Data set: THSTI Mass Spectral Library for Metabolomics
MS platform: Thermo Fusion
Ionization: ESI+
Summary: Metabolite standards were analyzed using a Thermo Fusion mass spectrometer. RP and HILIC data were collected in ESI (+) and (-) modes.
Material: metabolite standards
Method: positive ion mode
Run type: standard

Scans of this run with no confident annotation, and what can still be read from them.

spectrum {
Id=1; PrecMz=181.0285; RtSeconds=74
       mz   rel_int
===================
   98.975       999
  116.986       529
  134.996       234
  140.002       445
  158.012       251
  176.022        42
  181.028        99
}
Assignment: Likely calcium adduct ion: CaC6H9N2O2+. Confidence 0.89.

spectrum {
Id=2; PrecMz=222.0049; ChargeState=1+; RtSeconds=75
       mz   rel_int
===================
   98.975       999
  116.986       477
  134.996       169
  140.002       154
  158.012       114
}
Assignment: Likely calcium adduct ion: CaC6H9NO4Na+. Confidence 0.94.

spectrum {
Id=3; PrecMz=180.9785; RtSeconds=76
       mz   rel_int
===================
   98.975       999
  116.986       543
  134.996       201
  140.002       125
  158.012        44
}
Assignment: Reads as inorganic or metal-containing ion. Confidence 0.80.

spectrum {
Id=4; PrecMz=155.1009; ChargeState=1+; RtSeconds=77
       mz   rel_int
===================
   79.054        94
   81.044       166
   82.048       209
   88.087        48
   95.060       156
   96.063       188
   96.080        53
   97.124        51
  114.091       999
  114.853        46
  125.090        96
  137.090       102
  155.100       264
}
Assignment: C7H12N3O+; most likely C7H11N3O as [M+H]+. No structure assigned. What was isolated is the M+1 isotope of that ion. Confidence 0.90.

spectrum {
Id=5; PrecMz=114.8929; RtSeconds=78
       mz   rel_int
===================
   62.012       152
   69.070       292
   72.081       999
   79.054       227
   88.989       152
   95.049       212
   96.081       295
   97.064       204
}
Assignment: No formula scored well. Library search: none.

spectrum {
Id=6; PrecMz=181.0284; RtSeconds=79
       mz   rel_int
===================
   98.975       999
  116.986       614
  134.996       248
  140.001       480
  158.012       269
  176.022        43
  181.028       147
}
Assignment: Likely calcium adduct ion: CaC6H9N2O2+. Confidence 0.89.

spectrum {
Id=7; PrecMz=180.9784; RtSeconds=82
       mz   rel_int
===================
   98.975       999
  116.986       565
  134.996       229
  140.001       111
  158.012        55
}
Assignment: Reads as inorganic or metal-containing ion. Confidence 0.80.

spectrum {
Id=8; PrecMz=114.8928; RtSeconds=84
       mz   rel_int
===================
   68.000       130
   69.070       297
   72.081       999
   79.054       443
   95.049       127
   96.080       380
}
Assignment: No formula scored well. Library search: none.

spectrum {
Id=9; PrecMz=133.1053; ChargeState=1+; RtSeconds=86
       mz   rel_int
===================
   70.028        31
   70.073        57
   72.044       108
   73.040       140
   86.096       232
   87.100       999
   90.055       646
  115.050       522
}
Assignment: Precursor loses CH2O2 to 87.100. No formula scored well. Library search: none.

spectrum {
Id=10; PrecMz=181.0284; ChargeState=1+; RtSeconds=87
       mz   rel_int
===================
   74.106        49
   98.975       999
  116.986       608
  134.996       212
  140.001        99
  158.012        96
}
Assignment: Likely calcium adduct ion: CaC6H9N2O2+. Confidence 0.89.

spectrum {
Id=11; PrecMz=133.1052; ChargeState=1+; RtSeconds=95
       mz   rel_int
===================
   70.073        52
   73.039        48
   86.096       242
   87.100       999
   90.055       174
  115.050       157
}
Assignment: Composition C6H14NO2+; not identified further. What was isolated is the M+1 isotope of that ion.

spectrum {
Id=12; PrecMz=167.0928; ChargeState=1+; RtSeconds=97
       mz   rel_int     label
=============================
   81.045       999 C4H5N2+ loss of C3H6N2O
  122.071       401 C6H8N3+ loss of CH3NO
  139.097       346 C6H11N4+ loss of CO
  167.092       468 C7H11N4O+ (precursor)
}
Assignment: Tentatively 4-amino-5-formamidomethyl-2-methylpyrimidine, Cc1ncc(CNC=O)c(N)n1 (C7H10N4O, [M+H]+). Likely class: Diazines. Confidence 0.66.
Ranked candidates for C7H10N4O [M+H]+: 4-amino-5-formamidomethyl-2-methylpyrimidine, Cc1ncc(CNC=O)c(N)n1: 0.66; not listed: 0.34

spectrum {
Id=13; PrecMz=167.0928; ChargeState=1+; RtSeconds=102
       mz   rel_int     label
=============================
   81.045       999 C4H5N2+ loss of C3H6N2O
  122.071       424 C6H8N3+ loss of CH3NO
  139.098       447 C6H11N4+ loss of CO
  140.082        47 C6H10N3O+ loss of HCN
  167.092       512 C7H11N4O+ (precursor)
}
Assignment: Tentatively 4-amino-5-formamidomethyl-2-methylpyrimidine, Cc1ncc(CNC=O)c(N)n1 (C7H10N4O, [M+H]+). Likely class: Diazines. Confidence 0.66.
Ranked candidates for C7H10N4O [M+H]+: 4-amino-5-formamidomethyl-2-methylpyrimidine, Cc1ncc(CNC=O)c(N)n1: 0.66; not listed: 0.34

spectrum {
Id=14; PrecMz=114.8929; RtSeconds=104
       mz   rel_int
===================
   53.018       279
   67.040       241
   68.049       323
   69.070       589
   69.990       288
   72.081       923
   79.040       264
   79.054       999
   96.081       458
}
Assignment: No formula scored well. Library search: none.

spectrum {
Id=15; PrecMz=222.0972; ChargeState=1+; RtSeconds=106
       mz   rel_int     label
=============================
   81.033        40 C5H5O+ loss of C3H11NO5
   84.044       183 C4H6NO+ loss of C4H10O5
   96.044       234 C5H6NO+ loss of C3H10O5
   97.028        59 C5H5O2+ loss of C3H11NO4
   98.060        90 C5H8NO+ loss of C3H8O5
   98.975       748
  109.028        63 C6H5O2+ loss of C2H11NO4
  116.986       353
  126.055       255 C6H8NO2+ loss of C2H8O4
  134.996       123
  138.055       999 C7H8NO2+ loss of CH8O4
  140.001        94
  144.065       226 C6H10NO3+ loss of C2H6O3
  158.012        62
  168.065        97
  186.076        55 C8H12NO4+ loss of 2 H2O
  199.050        32
  204.086        90 C8H14NO5+ loss of H2O
}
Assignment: [M+H]+ of C8H15NO6; probably N-acetylglucosamine, CC(=O)NC1C(O)OC(CO)C(O)C1O or a near isomer. Likely class: Organooxygen compounds. Confidence 0.72.
Ranked candidates for C8H15NO6 [M+H]+: N-acetylglucosamine, CC(=O)NC1C(O)OC(CO)C(O)C1O: 0.36; N-Acetyl-D-Mannosamine, CC(=O)NC(C=O)C(O)C(O)C(O)CO: 0.12; not listed: 0.52
